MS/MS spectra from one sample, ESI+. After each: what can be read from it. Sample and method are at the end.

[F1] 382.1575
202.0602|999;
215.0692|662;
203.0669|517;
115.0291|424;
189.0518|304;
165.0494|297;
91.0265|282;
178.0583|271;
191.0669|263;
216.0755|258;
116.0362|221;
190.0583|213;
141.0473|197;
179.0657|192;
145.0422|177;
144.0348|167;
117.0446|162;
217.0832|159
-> Fragments with one fitting formula: 117.0446 C7H5N2+. No confident formula. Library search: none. RT = 4.7 min

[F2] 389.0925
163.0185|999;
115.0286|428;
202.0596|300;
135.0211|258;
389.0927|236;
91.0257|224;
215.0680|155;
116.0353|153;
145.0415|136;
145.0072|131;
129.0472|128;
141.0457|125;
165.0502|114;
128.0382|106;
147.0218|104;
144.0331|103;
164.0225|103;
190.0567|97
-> No confident formula. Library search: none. RT = 4.5 min

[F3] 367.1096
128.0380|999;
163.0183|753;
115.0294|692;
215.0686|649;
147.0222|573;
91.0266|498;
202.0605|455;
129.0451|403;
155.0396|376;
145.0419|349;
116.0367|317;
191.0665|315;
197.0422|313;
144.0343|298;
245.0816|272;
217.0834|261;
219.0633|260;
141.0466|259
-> Fragments with one fitting formula: 129.0451 C8H5N2+. No confident formula. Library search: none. RT = 4.5 min

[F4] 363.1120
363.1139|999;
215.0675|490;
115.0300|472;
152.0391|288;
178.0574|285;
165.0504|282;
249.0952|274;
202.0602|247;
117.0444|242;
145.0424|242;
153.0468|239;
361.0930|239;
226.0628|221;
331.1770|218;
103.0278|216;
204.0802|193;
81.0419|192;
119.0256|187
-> Fragments with one fitting formula: 117.0444 C7H5N2+. No confident formula. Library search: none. RT = 4.6 min

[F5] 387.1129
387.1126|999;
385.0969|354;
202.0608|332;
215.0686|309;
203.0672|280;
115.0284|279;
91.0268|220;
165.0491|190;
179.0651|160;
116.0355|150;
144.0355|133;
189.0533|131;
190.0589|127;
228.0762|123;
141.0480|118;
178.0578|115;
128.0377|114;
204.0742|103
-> No confident formula. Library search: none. RT = 4.7 min

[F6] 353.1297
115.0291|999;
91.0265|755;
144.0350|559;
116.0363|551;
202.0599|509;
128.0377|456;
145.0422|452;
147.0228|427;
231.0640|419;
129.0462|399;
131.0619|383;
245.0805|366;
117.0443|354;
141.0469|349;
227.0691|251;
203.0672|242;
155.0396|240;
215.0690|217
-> Fragments with one fitting formula: 117.0443 C7H5N2+. No confident formula. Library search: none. RT = 4.7 min

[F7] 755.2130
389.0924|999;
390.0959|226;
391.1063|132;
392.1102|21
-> Tentative formulas, best first: C32H39N2O19+ (100% of fragment height). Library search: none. RT = 4.5 min

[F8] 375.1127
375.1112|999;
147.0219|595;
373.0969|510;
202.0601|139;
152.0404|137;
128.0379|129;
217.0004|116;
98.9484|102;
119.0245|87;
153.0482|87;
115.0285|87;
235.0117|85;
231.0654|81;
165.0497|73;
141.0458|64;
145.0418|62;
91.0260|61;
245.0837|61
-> No confident formula. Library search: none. RT = 4.7 min

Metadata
Species: Macrotyphula juncae
Instrument: impact HD
Study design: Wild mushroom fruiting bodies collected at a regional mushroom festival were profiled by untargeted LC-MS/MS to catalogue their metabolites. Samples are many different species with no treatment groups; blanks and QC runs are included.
Material: mushroom fruiting body tissue
Setting: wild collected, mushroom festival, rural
Extract: methanol
Title: Mount Pisgah Mushrooms 2019 Samples
Keywords: Mushrooms, Mount Pisgah
MassIVE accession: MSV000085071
